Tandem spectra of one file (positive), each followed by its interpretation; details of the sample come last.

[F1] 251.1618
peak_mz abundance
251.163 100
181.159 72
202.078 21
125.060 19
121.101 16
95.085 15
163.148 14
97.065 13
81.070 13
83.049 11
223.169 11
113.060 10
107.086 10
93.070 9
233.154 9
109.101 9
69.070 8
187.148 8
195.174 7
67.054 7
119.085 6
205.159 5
Fragments with one fitting formula: 113.060 C6H9O2+, 109.101 C8H13+, 97.065 C6H9O+, 95.085 C7H11+, 83.049 C5H7O+, 81.070 C6H9+, 69.070 C5H9+, 67.054 C5H7+. Formula candidates: C13H24NaO3+ 0.16. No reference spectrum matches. It comes off at 9.6 min.

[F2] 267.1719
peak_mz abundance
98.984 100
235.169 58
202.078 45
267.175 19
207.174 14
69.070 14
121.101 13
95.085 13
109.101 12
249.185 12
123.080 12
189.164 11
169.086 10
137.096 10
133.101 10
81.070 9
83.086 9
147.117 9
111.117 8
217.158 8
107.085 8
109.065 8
[M+H]+ of C12H27O4P; best candidate, uncertain: Tributyl phosphate, CCCCOP(=O)(OCCCC)OCCCC. A better scan would help confirm this. (p = 0.53). It comes off at 9.7 min.
Peak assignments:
69.070: C5H9+
81.070: C6H9+
83.086: C6H11+
95.085: C7H11+
98.984: H4O4P+
107.085: C8H11+
109.065: C7H9O+
109.101: C8H13+
111.117: C8H15+
121.101: C9H13+
133.101: C10H13+
137.096: C9H13O+
147.117: C11H15+
267.175: precursor
Structure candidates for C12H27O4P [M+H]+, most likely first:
53% Tributyl phosphate, CCCCOP(=O)(OCCCC)OCCCC
4% Triisobutyl phosphate, CC(C)COP(=O)(OCC(C)C)OCC(C)C
43% not listed

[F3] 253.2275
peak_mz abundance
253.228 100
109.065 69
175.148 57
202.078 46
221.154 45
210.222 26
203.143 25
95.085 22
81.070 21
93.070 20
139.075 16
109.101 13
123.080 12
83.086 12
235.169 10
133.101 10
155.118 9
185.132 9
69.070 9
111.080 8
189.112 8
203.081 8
Tentative composition C15H29N2O+. This ion alone may not settle the call. (p = 0.73). It comes off at 9.6 min.
Peak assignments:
69.070: C5H9+
81.070: C6H9+
83.086: C6H11+
93.070: C7H9+
95.085: C7H11+
109.065: C7H9O+
109.101: C8H13+
111.080: C7H11O+
133.101: C10H13+
155.118: C8H15N2O+
175.148: C13H19+
210.222: C14H28N+
253.228: precursor

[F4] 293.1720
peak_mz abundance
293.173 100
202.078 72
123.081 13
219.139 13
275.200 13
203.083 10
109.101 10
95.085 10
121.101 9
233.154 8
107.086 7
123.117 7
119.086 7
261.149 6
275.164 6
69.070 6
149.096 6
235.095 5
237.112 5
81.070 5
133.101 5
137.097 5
The ion is C15H26NaO4+. This ion alone may not settle the call. It comes off at 9.6 min.

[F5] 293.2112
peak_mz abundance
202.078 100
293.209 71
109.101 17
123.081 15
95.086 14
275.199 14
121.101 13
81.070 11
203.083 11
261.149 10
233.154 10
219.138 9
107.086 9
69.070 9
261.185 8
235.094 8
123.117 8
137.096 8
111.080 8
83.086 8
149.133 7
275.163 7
The ion is C18H29O3+. It comes off at 9.7 min.

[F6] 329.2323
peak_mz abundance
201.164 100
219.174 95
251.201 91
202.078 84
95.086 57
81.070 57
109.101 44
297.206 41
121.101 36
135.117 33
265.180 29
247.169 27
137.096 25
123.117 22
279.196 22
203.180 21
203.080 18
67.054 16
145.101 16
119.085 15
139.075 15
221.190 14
Ion C18H33O5+, likely [M+H]+ of C18H32O5; structure open. (p = 0.89). It comes off at 9.7 min.
Peak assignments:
67.054: C5H7+
81.070: C6H9+
95.086: C7H11+
109.101: C8H13+
119.085: C9H11+
121.101: C9H13+
123.117: C9H15+
135.117: C10H15+
137.096: C9H13O+
139.075: C8H11O2+
145.101: C11H13+
201.164: C15H21+
203.180: C15H23+
219.174: C15H23O+
221.190: C15H25O+
247.169: C16H23O2+
251.201: C16H27O2+
265.180: C16H25O3+
279.196: C17H27O3+
297.206: C17H29O4+

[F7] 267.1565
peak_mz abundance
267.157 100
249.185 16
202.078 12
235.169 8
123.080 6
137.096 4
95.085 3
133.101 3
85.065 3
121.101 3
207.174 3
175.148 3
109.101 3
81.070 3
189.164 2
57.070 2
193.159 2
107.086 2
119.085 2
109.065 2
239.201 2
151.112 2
Ion C13H24NaO4+, likely [M+Na]+ of C13H24O4; structure open. This ion alone may not settle the call. (p = 0.93). It comes off at 9.6 min.
Peak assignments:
57.070: C4H9+
81.070: C6H9+
85.065: C5H9O+
95.085: C7H11+
107.086: C8H11+
109.065: C7H9O+
109.101: C8H13+
119.085: C9H11+
121.101: C9H13+
133.101: C10H13+
137.096: C9H13O+
151.112: C10H15O+
175.148: C13H19+
193.159: C13H21O+
267.157: precursor

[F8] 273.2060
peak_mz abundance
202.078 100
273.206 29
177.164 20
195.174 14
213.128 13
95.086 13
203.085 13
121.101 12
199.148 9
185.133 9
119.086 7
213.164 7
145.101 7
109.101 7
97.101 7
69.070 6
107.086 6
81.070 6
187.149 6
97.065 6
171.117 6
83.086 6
The ion is C15H29O4+. It comes off at 9.7 min.

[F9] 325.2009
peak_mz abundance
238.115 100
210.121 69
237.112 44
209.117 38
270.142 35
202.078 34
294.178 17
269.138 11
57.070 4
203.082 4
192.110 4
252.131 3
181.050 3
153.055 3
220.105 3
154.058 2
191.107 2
Tentative composition C18H29O5+. A better scan would help confirm this. Much of the strong signal is not assigned to this ion. It comes off at 9.5 min.

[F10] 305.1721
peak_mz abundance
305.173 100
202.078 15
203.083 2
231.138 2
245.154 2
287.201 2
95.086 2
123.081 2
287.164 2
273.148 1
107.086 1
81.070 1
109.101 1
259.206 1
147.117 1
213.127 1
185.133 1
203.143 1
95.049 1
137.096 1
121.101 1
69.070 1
The ion is C16H26NaO4+. This ion alone may not settle the call. It comes off at 9.6 min.

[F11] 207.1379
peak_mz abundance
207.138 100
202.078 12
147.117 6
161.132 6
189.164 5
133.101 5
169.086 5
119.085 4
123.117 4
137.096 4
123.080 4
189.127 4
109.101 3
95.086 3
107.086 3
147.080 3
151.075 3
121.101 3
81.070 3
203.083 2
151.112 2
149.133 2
The ion is C13H19O2+. (p = 0.99). It comes off at 9.6 min.
Peak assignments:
81.070: C6H9+
95.086: C7H11+
107.086: C8H11+
109.101: C8H13+
119.085: C9H11+
121.101: C9H13+
123.117: C9H15+
133.101: C10H13+
137.096: C9H13O+
147.080: C10H11O+
147.117: C11H15+
149.133: C11H17+
151.075: C9H11O2+
151.112: C10H15O+
161.132: C12H17+
189.127: C13H17O+
207.138: precursor

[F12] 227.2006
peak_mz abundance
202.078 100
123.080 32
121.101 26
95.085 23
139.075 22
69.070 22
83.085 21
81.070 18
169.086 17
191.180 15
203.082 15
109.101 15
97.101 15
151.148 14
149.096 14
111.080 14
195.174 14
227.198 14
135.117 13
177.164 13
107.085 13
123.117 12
Ion C14H27O2+, likely [M+H]+ of C14H26O2; structure open. (p = 0.96). It comes off at 9.7 min.
Peak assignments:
69.070: C5H9+
81.070: C6H9+
83.085: C6H11+
95.085: C7H11+
97.101: C7H13+
107.085: C8H11+
109.101: C8H13+
111.080: C7H11O+
121.101: C9H13+
123.117: C9H15+
151.148: C11H19+
177.164: C13H21+
191.180: C14H23+
195.174: C13H23O+
227.198: precursor

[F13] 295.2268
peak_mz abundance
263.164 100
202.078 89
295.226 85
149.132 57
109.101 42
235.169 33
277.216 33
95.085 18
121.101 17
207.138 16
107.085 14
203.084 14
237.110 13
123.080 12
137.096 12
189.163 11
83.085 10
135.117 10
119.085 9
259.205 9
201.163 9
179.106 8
The ion is C18H31O3+. (p = 1.00). It comes off at 9.6 min.
Peak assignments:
83.085: C6H11+
95.085: C7H11+
107.085: C8H11+
109.101: C8H13+
119.085: C9H11+
121.101: C9H13+
135.117: C10H15+
137.096: C9H13O+
149.132: C11H17+
179.106: C11H15O2+
189.163: C14H21+
201.163: C15H21+
207.138: C13H19O2+
235.169: C15H23O2+
259.205: C18H27O+
277.216: C18H29O2+
295.226: precursor

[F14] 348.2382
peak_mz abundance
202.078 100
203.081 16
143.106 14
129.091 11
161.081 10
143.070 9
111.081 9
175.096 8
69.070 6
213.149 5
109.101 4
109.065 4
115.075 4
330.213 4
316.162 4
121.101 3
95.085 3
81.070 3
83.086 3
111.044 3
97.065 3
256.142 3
The ion is C17H34NO6+. A better scan would help confirm this. Much of the strong signal is not assigned to this ion. It comes off at 9.6 min.

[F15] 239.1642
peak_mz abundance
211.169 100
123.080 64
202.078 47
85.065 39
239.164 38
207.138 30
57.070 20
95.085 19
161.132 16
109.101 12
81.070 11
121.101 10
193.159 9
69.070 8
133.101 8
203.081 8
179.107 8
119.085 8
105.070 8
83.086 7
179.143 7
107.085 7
Ion C14H23O3+, likely [M+H]+ of C14H22O3; structure open. (p = 0.86). It comes off at 9.5 min.
Peak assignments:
57.070: C4H9+
69.070: C5H9+
81.070: C6H9+
83.086: C6H11+
85.065: C5H9O+
95.085: C7H11+
105.070: C8H9+
107.085: C8H11+
109.101: C8H13+
119.085: C9H11+
121.101: C9H13+
133.101: C10H13+
161.132: C12H17+
179.107: C11H15O2+
179.143: C12H19O+
193.159: C13H21O+
207.138: C13H19O2+
211.169: C13H23O2+
239.164: precursor

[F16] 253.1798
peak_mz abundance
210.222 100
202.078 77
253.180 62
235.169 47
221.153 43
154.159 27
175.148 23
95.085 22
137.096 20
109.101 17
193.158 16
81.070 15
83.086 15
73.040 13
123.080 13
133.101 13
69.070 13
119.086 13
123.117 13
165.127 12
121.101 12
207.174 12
Ion C15H25O3+, likely [M+H]+ of C15H24O3; structure open. (p = 0.83). It comes off at 9.6 min.
Peak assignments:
69.070: C5H9+
81.070: C6H9+
83.086: C6H11+
95.085: C7H11+
109.101: C8H13+
119.086: C9H11+
121.101: C9H13+
123.117: C9H15+
133.101: C10H13+
137.096: C9H13O+
165.127: C11H17O+
175.148: C13H19+
193.158: C13H21O+
207.174: C14H23O+
221.153: C14H21O2+
235.169: C15H23O2+
253.180: precursor

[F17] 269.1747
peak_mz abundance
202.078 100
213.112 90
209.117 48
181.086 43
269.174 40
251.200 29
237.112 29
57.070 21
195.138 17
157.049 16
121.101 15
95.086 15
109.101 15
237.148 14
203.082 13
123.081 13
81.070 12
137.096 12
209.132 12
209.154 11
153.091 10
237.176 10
Ion C15H25O4+, likely [M+H]+ of C15H24O4; structure open. (p = 0.91). It comes off at 9.6 min.
Peak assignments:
57.070: C4H9+
81.070: C6H9+
95.086: C7H11+
109.101: C8H13+
121.101: C9H13+
137.096: C9H13O+
153.091: C9H13O2+
157.049: C7H9O4+
181.086: C10H13O3+
195.138: C12H19O2+
209.117: C12H17O3+
209.154: C13H21O2+
213.112: C11H17O4+
237.148: C14H21O3+
269.174: precursor

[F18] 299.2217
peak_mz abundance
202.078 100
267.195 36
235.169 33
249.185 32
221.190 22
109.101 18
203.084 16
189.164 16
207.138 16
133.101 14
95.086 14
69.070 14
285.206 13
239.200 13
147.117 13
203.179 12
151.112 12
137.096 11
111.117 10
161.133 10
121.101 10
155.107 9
Ion C17H31O4+, likely [M+H]+ of C17H30O4; structure open. (p = 0.89). It comes off at 9.7 min.
Peak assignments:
69.070: C5H9+
95.086: C7H11+
109.101: C8H13+
111.117: C8H15+
121.101: C9H13+
133.101: C10H13+
137.096: C9H13O+
147.117: C11H15+
151.112: C10H15O+
155.107: C9H15O2+
161.133: C12H17+
189.164: C14H21+
203.179: C15H23+
221.190: C15H25O+
235.169: C15H23O2+
239.200: C15H27O2+
249.185: C16H25O2+
267.195: C16H27O3+
285.206: C16H29O4+

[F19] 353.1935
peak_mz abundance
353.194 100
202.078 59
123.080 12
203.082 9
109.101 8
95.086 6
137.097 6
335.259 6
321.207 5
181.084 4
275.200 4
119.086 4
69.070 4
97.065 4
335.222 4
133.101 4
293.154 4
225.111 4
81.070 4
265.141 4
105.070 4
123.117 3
Tentative composition C17H30NaO6+. This ion alone may not settle the call. It comes off at 9.7 min.

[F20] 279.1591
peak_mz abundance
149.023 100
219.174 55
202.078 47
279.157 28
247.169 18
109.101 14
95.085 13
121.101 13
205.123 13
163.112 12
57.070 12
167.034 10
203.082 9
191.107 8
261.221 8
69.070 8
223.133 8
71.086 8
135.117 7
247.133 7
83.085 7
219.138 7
Ion C16H23O4+, likely [M+H]+ of C16H22O4; structure open. (p = 1.00). It comes off at 9.6 min.
Peak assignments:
57.070: C4H9+
69.070: C5H9+
71.086: C5H11+
83.085: C6H11+
95.085: C7H11+
109.101: C8H13+
121.101: C9H13+
135.117: C10H15+
149.023: C8H5O3+
163.112: C11H15O+
167.034: C8H7O4+
191.107: C12H15O2+
205.123: C13H17O2+
219.138: C14H19O2+
223.133: C13H19O3+
247.133: C15H19O3+
279.157: precursor
Structure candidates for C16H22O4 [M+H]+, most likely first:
16% Dibutyl phthalate, CCCCOC(=O)c1ccccc1C(=O)OCCCC
10% MEHP, CCCCC(CC)COC(=O)c1ccccc1C(=O)O
7% Diisobutyl phthalate, CC(C)COC(=O)c1ccccc1C(=O)OCC(C)C
7% di-sec-butyl phthalate, CCC(C)OC(=O)c1ccccc1C(=O)OC(C)CC
6% Di-tert-butyl phthalate, CC(C)(C)OC(=O)c1ccccc1C(=O)OC(C)(C)C
54% not listed

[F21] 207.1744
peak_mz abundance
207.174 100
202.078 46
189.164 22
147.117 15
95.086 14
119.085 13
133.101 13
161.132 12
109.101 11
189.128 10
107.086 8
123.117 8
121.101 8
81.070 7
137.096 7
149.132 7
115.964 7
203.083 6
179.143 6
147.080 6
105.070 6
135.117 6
The ion is C14H23O+. (p = 1.00). It comes off at 9.7 min.
Peak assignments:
81.070: C6H9+
95.086: C7H11+
105.070: C8H9+
107.086: C8H11+
109.101: C8H13+
119.085: C9H11+
121.101: C9H13+
123.117: C9H15+
133.101: C10H13+
135.117: C10H15+
137.096: C9H13O+
147.117: C11H15+
149.132: C11H17+
161.132: C12H17+
179.143: C12H19O+
189.164: C14H21+
207.174: precursor

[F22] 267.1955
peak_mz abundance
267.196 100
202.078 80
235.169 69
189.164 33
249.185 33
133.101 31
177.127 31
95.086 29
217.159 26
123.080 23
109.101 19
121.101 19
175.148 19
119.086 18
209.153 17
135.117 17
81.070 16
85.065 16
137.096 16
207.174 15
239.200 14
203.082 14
The ion is C16H27O3+. (p = 1.00). It comes off at 9.6 min.
Peak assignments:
81.070: C6H9+
85.065: C5H9O+
95.086: C7H11+
109.101: C8H13+
119.086: C9H11+
121.101: C9H13+
133.101: C10H13+
135.117: C10H15+
137.096: C9H13O+
175.148: C13H19+
177.127: C12H17O+
189.164: C14H21+
207.174: C14H23O+
209.153: C13H21O2+
217.159: C15H21O+
235.169: C15H23O2+
239.200: C15H27O2+
249.185: C16H25O2+
267.196: precursor

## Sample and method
Listed for the study as a whole: Synechococcus, environmental samples
Mass spectrometer: Orbitrap Exploris 480
Sample: material: marine DOM extract only; method: Pos mode, MS2, Orbitrap Exploris 480, C18
Title: DOM Interlab Ring Trial LCMS - Lab 26
